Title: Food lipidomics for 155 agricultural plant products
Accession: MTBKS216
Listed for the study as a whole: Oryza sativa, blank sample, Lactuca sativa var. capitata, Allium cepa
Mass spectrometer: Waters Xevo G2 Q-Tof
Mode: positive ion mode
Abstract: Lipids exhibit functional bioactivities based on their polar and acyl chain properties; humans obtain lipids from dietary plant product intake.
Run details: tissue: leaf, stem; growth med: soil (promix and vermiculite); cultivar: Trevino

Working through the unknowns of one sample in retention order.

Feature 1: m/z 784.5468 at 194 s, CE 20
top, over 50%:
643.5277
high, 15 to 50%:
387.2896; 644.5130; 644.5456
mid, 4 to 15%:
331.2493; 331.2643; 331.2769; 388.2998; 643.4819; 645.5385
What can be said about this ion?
Likely formula C43H78NO9P ([M+H]+, ion C43H79NO9P+). Likely class: Glycerophospholipids.
Annotated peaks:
  331.2493 C18H35O5+
  331.2643 C22H35O2+
  387.2896 C25H39O3+
  643.5277 C41H71O5+
  645.5385 C41H74O3P+

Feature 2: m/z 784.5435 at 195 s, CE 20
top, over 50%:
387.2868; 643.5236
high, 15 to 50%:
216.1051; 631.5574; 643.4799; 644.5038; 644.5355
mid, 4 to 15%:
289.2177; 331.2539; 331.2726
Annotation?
A weak lead: PE 38:4;O, C43H78NO9P, [M+H]+.
Annotated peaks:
  289.2177 C19H29O2+
  387.2868 C25H39O3+
  643.5236 C41H72O3P+
  644.5038 C36H71NO6P+
  644.5355 C37H75NO5P+

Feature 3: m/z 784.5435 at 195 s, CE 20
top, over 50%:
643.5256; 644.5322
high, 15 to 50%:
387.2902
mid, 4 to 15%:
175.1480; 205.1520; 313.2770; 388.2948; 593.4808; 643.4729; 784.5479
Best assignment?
Likely formula C43H78NO9P ([M+H]+, ion C43H79NO9P+).
Annotated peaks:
  175.1480 C13H19+
  387.2902 C25H39O3+
  388.2948 C21H43NO3P+
  643.4729 C36H68O7P+
  643.5256 C41H71O5+
  644.5322 C41H73O3P+•
  784.5479 C43H79NO9P+ precursor

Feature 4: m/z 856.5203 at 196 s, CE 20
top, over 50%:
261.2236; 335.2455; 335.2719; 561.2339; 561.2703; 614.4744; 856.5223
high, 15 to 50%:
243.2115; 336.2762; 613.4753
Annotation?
Formula: undetermined. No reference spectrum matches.

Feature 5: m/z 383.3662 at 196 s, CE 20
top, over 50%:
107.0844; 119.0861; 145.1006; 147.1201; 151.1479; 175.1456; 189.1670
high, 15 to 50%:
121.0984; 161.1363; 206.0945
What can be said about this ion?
Best ion formula, uncertain: C28H47+. Some main peaks are unassigned, so the spectrum may be mixed.

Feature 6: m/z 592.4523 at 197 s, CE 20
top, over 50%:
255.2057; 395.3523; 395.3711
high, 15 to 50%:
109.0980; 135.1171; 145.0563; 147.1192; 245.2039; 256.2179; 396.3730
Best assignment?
Best ion formula, uncertain: C35H62NO6+.

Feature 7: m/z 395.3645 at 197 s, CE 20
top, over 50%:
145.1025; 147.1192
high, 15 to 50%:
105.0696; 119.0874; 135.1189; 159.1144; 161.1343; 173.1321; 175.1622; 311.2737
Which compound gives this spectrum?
Composition C29H47+; not identified further. A better scan would help confirm this. Some main peaks are unassigned, so the spectrum may be mixed.

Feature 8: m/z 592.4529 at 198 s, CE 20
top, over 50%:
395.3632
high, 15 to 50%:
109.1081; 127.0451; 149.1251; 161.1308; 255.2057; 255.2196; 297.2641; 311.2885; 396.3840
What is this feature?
Composition C35H62NO6+; not identified further. A better scan would help confirm this.

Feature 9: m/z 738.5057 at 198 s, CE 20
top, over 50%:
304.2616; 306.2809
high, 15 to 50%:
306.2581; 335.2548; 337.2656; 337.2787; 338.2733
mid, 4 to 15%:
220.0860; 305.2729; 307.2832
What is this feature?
Tentatively LNAPE 36:5|LNAPE 18:2/N-18:3, CCC=CCC=CCC=CCCCCCCCC(=O)NCCOP(=O)(O)OCC(O)COC(=O)CCCCCCCC=CCC=CCCCCC or a related isomer (C41H72NO8P, [M+H]+).
Annotated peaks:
  305.2729 C20H35NO+•
  306.2809 C20H36NO+
  337.2787 C24H35N+•
Ranked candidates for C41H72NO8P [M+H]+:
  LNAPE 36:5|LNAPE 18:2/N-18:3, CCC=CCC=CCC=CCCCCCCCC(=O)NCCOP(=O)(O)OCC(O)COC(=O)CCCCCCCC=CCC=CCCCCC (0.52)
  other (0.48)

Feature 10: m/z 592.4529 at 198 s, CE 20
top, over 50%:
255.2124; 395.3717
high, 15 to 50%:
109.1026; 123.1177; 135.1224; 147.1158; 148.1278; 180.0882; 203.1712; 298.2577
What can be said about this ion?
Composition C35H62NO6+; not identified further. A better scan would help confirm this.

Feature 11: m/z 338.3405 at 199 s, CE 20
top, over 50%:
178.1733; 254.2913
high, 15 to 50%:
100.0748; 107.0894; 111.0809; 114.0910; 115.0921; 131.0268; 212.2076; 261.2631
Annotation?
Composition C22H44NO+; not identified further. A better scan would help confirm this. Some main peaks are unassigned, so the spectrum may be mixed.

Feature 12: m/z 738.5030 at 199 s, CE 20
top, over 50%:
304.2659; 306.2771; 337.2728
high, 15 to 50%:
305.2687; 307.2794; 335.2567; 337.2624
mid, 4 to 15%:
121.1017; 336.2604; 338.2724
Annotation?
Composition C41H73NO8P+; not identified further. Likely class: Glycerophospholipids.
Annotated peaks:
  121.1017 C9H13+
  306.2771 C20H36NO+
  335.2567 C21H35O3+
  337.2624 C20H35NO3+•
  337.2728 C21H37O3+

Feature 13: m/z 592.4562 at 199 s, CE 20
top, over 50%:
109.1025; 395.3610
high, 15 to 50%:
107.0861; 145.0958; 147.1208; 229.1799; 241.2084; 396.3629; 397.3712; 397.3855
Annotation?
Best ion formula, uncertain: C35H62NO6+. A better scan would help confirm this.

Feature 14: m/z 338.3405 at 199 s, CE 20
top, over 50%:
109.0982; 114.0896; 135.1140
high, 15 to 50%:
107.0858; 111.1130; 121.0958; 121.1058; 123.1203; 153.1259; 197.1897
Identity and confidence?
Best ion formula, uncertain: C22H44NO+. Some main peaks are unassigned, so the spectrum may be mixed.

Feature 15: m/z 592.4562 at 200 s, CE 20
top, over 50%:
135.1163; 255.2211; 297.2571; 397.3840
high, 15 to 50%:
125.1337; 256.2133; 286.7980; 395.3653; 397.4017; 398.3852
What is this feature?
Best ion formula, uncertain: C35H62NO6+.

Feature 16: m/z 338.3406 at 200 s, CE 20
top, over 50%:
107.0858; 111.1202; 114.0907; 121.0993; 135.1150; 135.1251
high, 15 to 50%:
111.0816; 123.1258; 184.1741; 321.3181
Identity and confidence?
Best ion formula, uncertain: C22H44NO+. Some main peaks are unassigned, so the spectrum may be mixed.

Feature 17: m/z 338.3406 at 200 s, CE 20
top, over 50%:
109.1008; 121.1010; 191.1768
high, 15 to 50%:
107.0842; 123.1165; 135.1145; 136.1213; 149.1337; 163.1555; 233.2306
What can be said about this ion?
Best ion formula, uncertain: C22H44NO+. Some main peaks are unassigned, so the spectrum may be mixed.

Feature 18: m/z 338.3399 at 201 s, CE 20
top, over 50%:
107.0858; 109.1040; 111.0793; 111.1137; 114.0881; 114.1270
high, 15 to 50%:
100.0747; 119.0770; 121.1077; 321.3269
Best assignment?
Composition C22H44NO+; not identified further. A better scan would help confirm this. Some main peaks are unassigned, so the spectrum may be mixed.

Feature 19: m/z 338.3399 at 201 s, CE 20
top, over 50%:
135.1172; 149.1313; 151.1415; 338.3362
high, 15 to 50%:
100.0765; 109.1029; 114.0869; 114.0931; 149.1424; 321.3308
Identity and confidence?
Fragments with one fitting formula: 135.1172 C10H15+, 100.0765 C5H10NO+. Formula: undetermined. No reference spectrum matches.

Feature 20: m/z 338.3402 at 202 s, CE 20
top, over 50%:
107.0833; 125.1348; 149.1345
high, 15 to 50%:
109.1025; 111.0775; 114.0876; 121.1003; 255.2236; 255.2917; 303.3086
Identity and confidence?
Best ion formula, uncertain: C22H44NO+. Some main peaks are unassigned, so the spectrum may be mixed.

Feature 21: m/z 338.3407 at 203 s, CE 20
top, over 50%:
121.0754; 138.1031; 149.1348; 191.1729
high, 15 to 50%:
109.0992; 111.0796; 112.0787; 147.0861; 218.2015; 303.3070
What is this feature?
Best ion formula, uncertain: C22H44NO+. A better scan would help confirm this. Some main peaks are unassigned, so the spectrum may be mixed.

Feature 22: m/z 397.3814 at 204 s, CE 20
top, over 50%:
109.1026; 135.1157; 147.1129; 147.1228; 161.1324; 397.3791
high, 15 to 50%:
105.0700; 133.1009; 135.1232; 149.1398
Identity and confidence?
Fragments with one fitting formula: 161.1324 C12H17+, 149.1398 C5H17N4O+, 133.1009 C10H13+, 105.0700 C8H9+. Formula: undetermined. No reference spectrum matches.

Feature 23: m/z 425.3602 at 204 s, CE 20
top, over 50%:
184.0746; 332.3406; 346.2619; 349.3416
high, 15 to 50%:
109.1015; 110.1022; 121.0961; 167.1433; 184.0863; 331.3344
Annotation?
Fragments with one fitting formula: 121.0961 C4H13N2O2+, 109.1015 C8H13+. Formula: undetermined. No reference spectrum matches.

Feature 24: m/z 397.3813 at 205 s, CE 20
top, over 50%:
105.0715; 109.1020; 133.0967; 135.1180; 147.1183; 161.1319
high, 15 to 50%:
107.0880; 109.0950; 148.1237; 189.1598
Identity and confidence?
Best ion formula, uncertain: C29H49+. May be an in-source fragment.

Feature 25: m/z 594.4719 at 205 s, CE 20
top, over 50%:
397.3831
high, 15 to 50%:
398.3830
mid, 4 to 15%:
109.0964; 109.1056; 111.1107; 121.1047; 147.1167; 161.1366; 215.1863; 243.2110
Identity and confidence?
Likely Daucosterol, CCC(CCC(C)C1CCC2C3CC=C4CC(OC5OC(CO)C(O)C(O)C5O)CCC4(C)C3CCC12C)C(C)C or a close isomer (C35H60O6, [M+NH4]+). A better scan would help confirm this.
Annotated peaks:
  147.1167 C11H15+
  243.2110 C18H27+
  397.3831 C29H49+
Ranked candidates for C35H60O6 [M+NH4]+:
  Daucosterol, CCC(CCC(C)C1CCC2C3CC=C4CC(OC5OC(CO)C(O)C(O)C5O)CCC4(C)C3CCC12C)C(C)C (0.41)
  CCC(CCC(C)C1CCC2(C)C3CC=C4CC(OC5OC(CO)C(O)C(O)C5O)CCC4C3CCC12C)C(C)C (0.06)
  CCC(CCC(C)C1CCC2C3CC=C4C(OC5OC(CO)C(O)C(O)C5O)CCCC4(C)C3CCC12C)C(C)C (0.06)
  CCC(CCC(C)C1CCC2C3CC=C4CC(OC5C(O)C(O)OC(CO)C5O)CCC4(C)C3CCC12C)C(C)C (0.04)
  other (0.43)

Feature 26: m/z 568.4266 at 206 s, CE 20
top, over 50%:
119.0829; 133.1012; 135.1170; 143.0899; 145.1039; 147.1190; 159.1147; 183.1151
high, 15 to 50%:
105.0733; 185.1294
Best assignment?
Fragments with one fitting formula: 135.1170 C10H15+, 133.1012 C10H13+. Formula: undetermined. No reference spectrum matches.

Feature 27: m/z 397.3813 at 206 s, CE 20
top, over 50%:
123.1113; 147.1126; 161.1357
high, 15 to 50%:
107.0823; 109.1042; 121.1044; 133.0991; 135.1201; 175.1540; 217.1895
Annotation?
Best ion formula, uncertain: C29H49+. May be an in-source fragment. Some main peaks are unassigned, so the spectrum may be mixed.

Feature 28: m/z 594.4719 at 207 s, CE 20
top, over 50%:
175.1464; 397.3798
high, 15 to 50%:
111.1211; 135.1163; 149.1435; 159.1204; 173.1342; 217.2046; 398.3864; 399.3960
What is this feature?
Composition C35H64NO6+; not identified further. A better scan would help confirm this.

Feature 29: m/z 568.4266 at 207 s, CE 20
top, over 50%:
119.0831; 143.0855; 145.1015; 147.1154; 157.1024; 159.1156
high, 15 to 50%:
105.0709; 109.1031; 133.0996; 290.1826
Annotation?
Fragments with one fitting formula: 145.1015 C11H13+, 143.0855 C11H11+, 105.0709 C8H9+. Formula: undetermined. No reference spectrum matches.

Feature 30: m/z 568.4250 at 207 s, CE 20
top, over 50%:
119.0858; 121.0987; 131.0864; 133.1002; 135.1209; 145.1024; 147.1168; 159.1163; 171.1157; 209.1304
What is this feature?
Best ion formula, uncertain: C40H55O2+. The selected precursor is its M+1 isotope peak.

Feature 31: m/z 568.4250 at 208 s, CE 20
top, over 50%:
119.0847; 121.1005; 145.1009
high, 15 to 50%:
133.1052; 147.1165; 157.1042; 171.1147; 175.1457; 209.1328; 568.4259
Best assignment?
Best ion formula, uncertain: C40H55O2+. The selected precursor is its M+1 isotope peak.

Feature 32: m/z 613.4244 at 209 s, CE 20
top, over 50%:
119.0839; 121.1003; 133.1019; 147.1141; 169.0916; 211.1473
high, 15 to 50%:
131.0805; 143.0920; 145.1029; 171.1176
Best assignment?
Best ion formula, uncertain: C41H57O4+. A better scan would help confirm this. Some main peaks are unassigned, so the spectrum may be mixed.

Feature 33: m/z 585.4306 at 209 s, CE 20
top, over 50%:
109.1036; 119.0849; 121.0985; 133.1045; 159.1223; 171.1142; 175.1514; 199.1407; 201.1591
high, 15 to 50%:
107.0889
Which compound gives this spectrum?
Formula: undetermined. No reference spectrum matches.

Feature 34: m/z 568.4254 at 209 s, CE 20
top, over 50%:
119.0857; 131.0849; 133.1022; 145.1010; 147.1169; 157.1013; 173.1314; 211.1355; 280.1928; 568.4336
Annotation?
Best ion formula, uncertain: C40H55O2+. The selected precursor is its M+1 isotope peak.
